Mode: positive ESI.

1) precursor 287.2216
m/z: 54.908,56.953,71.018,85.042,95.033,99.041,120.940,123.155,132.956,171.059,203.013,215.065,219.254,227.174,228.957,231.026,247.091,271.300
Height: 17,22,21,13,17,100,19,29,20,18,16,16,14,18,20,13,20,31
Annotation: Tentative composition C16H31O4+. Much of the strong signal is not assigned to this ion. Retention 57.9 min.

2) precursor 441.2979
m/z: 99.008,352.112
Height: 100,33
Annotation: Tentative composition C26H42NaO4+. Another ion of the same compound would help confirm this. Retention 57.9 min.
Assigned peaks: 99.008 C4H3O3+

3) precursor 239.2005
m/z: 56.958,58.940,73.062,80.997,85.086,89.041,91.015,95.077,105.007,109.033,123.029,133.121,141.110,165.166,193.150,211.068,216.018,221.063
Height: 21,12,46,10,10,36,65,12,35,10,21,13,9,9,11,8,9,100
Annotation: Tentative composition C15H27O2+. Much of the strong signal is not assigned to this ion. Retention 57.9 min.

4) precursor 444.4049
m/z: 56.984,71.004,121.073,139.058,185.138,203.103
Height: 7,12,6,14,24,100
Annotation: Tentative composition C26H54NO4+. Much of the strong signal is not assigned to this ion. Retention 57.9 min.

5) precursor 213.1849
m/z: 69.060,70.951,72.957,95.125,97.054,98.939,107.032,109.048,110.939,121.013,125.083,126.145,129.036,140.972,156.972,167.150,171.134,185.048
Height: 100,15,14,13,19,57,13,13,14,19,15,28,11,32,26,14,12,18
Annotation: Tentative composition C13H25O2+. Much of the strong signal is not assigned to this ion. Retention 57.9 min.

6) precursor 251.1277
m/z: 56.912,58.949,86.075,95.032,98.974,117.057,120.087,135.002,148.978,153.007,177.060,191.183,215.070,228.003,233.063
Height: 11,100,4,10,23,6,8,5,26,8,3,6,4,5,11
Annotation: Composition C14H19O4+; not identified further. This scan alone may not settle the call. Much of the strong signal is not assigned to this ion. Retention 57.9 min.

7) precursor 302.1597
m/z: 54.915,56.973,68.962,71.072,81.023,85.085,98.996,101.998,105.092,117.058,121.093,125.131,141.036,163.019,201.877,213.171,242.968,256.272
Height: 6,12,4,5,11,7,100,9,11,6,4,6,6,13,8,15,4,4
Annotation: Composition C14H24NO6+; not identified further. This scan alone may not settle the call. Retention 57.9 min.

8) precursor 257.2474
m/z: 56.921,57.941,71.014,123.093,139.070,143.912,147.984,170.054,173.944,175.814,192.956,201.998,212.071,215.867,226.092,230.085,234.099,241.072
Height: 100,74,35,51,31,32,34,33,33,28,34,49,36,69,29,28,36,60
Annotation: Tentative composition C16H33O2+. Much of the strong signal is not assigned to this ion. Retention 57.9 min.

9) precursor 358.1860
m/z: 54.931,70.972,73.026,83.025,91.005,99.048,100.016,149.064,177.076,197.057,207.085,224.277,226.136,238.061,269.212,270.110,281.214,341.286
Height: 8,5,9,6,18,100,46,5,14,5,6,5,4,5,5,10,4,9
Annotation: Tentative composition C17H28NO7+. Much of the strong signal is not assigned to this ion. Retention 57.9 min.

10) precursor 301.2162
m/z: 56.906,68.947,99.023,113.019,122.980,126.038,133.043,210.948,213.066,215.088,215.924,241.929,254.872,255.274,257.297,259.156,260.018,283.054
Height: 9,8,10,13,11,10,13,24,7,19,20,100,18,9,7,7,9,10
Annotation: Tentative composition C20H29O2+. Much of the strong signal is not assigned to this ion. Retention 57.9 min.

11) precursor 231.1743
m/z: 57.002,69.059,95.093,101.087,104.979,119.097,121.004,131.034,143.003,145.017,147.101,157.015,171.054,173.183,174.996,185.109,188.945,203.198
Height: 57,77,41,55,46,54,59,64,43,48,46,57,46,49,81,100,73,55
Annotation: Tentative composition C16H23O+. This scan alone may not settle the call. Much of the strong signal is not assigned to this ion. Retention 57.9 min.

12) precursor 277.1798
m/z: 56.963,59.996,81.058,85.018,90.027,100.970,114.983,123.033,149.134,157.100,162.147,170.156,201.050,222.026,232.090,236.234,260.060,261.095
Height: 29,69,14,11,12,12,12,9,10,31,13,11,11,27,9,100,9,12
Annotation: Tentative composition C17H25O3+. Much of the strong signal is not assigned to this ion. Retention 57.9 min.

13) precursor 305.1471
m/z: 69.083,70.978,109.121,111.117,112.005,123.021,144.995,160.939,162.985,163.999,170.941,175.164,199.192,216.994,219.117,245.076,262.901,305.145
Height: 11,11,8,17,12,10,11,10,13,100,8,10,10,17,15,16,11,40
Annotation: Tentative composition C14H22N2NaO4+. This scan alone may not settle the call. Retention 57.9 min.

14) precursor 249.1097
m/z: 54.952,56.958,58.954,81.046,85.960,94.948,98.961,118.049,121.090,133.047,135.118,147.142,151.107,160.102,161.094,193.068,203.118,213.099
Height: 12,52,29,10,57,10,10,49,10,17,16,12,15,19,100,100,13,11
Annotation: Tentative composition C12H18NaO4+. Much of the strong signal is not assigned to this ion. Retention 57.9 min.

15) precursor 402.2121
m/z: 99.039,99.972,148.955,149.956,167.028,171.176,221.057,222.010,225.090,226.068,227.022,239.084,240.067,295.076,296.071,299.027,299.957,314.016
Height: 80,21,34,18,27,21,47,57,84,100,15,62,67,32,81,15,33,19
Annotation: Tentative composition C19H32NO8+. Much of the strong signal is not assigned to this ion. Retention 57.9 min.

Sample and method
Species: Homo sapiens
Acquired on: Orbitrap Eclipse
Study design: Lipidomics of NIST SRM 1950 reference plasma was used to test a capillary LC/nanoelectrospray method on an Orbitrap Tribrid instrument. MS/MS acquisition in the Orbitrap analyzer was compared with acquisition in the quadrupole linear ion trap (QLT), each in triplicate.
Preparation in this study: NIST SRM 1950 plasma lipid extract, capillary nanoLC, nanoelectrospray, Orbitrap Eclipse; data-dependent MS/MS acquired in Orbitrap or linear ion trap.
Sample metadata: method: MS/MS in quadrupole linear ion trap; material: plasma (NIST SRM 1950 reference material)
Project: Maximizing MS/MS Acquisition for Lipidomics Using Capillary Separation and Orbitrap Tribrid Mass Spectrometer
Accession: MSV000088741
